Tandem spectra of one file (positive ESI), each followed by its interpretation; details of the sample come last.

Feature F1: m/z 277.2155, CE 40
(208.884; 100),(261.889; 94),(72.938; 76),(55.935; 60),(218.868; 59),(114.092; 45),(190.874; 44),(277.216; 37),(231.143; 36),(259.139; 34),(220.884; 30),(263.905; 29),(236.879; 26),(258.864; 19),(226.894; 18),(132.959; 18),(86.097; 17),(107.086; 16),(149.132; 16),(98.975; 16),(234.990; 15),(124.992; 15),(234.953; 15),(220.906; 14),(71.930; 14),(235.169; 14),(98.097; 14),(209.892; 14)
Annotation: Likely inorganic or metal-containing ion. (p = 0.80) The spectrum may be mixed. Eluted at 3.1 min.

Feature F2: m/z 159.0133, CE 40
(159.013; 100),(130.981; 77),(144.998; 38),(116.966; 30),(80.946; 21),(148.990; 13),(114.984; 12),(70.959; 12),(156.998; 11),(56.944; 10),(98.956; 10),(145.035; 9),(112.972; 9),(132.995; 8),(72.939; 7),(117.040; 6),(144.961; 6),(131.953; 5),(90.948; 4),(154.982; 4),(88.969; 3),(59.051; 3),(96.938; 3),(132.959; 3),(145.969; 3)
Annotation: Likely inorganic or metal-containing ion. (p = 0.80) The spectrum may be mixed. Eluted at 3.1 min.

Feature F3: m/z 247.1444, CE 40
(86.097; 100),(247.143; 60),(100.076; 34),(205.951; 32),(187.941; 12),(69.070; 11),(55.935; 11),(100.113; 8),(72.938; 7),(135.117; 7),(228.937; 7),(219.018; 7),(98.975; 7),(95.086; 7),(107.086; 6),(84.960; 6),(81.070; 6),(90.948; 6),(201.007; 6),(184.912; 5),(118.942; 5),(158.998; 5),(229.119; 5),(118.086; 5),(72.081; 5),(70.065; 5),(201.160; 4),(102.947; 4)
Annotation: Small ions: 135.117 C10H15+, 107.086 C8H11+, 100.113 C6H14N+, 100.076 C5H10NO+, 95.086 C7H11+, 86.097 C5H12N+, 81.070 C6H9+, 69.070 C5H9+. Often a marker: 86.097 (leucine or isoleucine immonium); isomers are possible. No confident formula. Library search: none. The spectrum may be mixed. Eluted at 3.1 min.

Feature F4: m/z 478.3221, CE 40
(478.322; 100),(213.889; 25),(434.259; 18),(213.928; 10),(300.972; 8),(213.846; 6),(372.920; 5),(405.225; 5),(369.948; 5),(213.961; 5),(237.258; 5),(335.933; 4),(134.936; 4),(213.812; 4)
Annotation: Best ion formula, uncertain: C33H40N3+. Eluted at 3.1 min.

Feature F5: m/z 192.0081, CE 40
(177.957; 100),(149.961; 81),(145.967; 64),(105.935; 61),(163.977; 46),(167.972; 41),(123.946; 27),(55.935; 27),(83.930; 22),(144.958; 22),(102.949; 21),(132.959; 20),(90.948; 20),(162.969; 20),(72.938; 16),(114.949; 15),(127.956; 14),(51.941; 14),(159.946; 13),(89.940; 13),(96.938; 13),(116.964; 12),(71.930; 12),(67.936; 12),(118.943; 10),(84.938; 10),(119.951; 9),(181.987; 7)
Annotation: Likely inorganic or metal-containing ion. (p = 0.80) The spectrum may be mixed. Eluted at 3.1 min.

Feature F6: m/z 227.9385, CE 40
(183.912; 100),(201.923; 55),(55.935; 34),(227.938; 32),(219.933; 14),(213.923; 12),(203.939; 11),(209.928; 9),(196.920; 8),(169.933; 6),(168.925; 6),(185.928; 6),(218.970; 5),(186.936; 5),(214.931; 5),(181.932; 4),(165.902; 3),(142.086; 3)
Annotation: Likely inorganic or metal-containing ion. (p = 0.80). Eluted at 3.1 min.

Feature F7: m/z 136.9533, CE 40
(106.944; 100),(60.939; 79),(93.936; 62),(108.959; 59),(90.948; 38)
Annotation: Likely inorganic or metal-containing ion. (p = 0.80) The spectrum may be mixed. Eluted at 3.1 min.

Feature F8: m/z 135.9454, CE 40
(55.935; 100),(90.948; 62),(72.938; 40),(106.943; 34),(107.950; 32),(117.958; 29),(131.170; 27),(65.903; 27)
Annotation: Likely inorganic or metal-containing ion. (p = 0.80) The spectrum may be mixed. Eluted at 3.1 min.

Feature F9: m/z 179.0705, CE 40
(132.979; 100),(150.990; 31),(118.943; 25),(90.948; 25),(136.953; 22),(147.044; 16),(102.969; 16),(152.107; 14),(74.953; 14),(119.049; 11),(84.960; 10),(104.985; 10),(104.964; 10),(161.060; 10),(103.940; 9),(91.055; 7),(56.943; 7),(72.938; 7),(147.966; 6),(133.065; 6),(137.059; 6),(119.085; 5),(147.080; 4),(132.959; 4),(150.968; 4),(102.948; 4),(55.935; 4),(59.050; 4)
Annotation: Best ion formula, uncertain: C10H11O3+. This spectrum alone may not be enough to confirm it. Much of the strong signal is not assigned to this ion. The spectrum may be mixed. Eluted at 3.1 min.

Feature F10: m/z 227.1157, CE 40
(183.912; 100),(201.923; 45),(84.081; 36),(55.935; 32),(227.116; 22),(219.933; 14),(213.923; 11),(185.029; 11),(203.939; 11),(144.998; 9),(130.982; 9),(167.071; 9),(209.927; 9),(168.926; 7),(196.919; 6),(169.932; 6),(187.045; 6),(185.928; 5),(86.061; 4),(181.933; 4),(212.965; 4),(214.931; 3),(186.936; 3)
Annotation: The ion is C12H16N2NaO+. Another ion of the same compound would help confirm this. Much of the strong signal is not assigned to this ion. The spectrum may be mixed. Eluted at 3.1 min.

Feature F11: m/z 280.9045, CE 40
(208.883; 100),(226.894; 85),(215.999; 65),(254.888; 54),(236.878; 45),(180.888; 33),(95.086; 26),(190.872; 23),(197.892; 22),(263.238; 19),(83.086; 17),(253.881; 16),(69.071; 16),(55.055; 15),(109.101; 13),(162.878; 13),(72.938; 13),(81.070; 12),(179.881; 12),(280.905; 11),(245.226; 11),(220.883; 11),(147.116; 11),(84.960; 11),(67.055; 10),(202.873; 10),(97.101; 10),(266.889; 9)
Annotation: Likely inorganic or metal-containing ion. (p = 0.80) The spectrum may be mixed. Eluted at 3.1 min.

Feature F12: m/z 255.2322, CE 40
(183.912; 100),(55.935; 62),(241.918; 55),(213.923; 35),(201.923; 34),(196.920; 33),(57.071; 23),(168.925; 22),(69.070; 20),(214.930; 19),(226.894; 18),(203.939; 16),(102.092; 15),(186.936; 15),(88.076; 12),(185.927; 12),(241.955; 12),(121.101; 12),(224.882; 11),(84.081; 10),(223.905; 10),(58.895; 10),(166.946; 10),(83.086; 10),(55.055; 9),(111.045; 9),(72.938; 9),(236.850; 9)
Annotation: Small ions: 83.086 C6H11+, 69.070 C5H9+, 57.071 C4H9+, 55.055 C4H7+. No confident formula. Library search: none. The spectrum may be mixed. Eluted at 3.1 min.

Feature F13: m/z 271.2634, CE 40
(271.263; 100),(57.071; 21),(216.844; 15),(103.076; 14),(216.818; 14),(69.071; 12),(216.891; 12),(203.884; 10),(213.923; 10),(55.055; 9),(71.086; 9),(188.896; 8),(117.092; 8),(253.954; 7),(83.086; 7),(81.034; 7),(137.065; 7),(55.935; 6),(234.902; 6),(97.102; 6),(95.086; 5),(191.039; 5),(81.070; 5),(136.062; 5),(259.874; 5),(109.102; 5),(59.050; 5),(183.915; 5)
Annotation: Likely formula C17H34O2 ([M+H]+, ion C17H35O2+). Eluted at 3.1 min.

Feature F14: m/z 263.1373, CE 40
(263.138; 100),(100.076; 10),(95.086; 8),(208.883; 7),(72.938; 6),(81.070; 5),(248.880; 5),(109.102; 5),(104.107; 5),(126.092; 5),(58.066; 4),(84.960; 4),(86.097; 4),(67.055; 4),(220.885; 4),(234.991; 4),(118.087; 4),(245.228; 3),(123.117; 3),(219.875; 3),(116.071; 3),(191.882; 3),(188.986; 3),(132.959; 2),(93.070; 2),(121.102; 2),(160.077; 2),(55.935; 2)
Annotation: Best ion formula, uncertain: C12H20N2NaO3+. Class: Carboxylic acids and derivatives. Another ion of the same compound would help confirm this. (p = 0.88) The spectrum may be mixed. Eluted at 3.1 min.
Peak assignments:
- m/z 58.066 C3H8N+
- m/z 67.055 C5H7+
- m/z 81.070 C6H9+
- m/z 86.097 C5H12N+
- m/z 93.070 C7H9+
- m/z 95.086 C7H11+
- m/z 100.076 C5H10NO+
- m/z 104.107 C5H14NO+
- m/z 109.102 C8H13+
- m/z 116.071 C5H10NO2+
- m/z 118.087 C5H12NO2+
- m/z 121.102 C9H13+
- m/z 123.117 C9H15+
- m/z 126.092 C7H12NO+
- m/z 160.077 C10H10NO+
- m/z 263.138 C12H20N2NaO3+ precursor

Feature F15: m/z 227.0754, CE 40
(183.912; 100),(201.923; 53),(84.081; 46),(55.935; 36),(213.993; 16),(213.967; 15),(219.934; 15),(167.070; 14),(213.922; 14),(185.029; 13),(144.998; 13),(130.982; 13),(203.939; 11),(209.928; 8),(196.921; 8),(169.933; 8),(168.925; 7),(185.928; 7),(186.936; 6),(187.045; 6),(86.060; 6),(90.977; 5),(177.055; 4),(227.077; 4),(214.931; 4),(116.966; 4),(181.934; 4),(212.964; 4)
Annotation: No confident formula. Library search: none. The spectrum may be mixed. Eluted at 3.1 min.

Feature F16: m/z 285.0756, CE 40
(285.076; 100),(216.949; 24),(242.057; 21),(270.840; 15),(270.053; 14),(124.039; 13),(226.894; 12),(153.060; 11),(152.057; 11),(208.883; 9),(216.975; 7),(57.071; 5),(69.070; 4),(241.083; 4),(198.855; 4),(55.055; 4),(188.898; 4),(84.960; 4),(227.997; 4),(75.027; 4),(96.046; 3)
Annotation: Best ion formula, uncertain: C16H13O5+. The spectrum may be mixed. Eluted at 3.1 min.

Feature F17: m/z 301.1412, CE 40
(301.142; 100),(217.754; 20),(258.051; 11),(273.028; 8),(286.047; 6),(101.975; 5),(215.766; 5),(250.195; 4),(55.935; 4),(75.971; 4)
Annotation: The ion is C16H22NaO4+. Another ion of the same compound would help confirm this. Eluted at 3.1 min.

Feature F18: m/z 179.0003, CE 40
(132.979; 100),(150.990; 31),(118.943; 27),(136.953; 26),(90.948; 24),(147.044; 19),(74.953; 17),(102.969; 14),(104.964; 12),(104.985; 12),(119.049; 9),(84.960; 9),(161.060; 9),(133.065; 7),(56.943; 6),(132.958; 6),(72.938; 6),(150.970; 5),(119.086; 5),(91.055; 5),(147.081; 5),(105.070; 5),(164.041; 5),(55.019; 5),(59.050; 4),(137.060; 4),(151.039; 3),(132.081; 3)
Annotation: Likely inorganic or metal-containing ion. (p = 0.80) The spectrum may be mixed. Eluted at 3.1 min.

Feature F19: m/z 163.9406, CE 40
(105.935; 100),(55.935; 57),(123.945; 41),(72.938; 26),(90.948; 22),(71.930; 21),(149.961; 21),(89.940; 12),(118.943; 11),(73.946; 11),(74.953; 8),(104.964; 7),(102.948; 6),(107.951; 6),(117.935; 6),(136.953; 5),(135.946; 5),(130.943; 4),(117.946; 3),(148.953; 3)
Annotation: Likely inorganic or metal-containing ion. (p = 0.80) The spectrum may be mixed. Eluted at 3.1 min.

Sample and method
Organism or sample type: Triticum aestivum
Instrument: Thermo Q Exactive HF-X Orbitrap
Sample: method: positive polarity, C18; strain: Zhoumai 22; material: grain; extract: 80% methanol; chromatography: Reversed phase; Thermo Hypersil GOLD C18 (100 x 2.1mm, 1.9um); cultivar: ZM22
Project: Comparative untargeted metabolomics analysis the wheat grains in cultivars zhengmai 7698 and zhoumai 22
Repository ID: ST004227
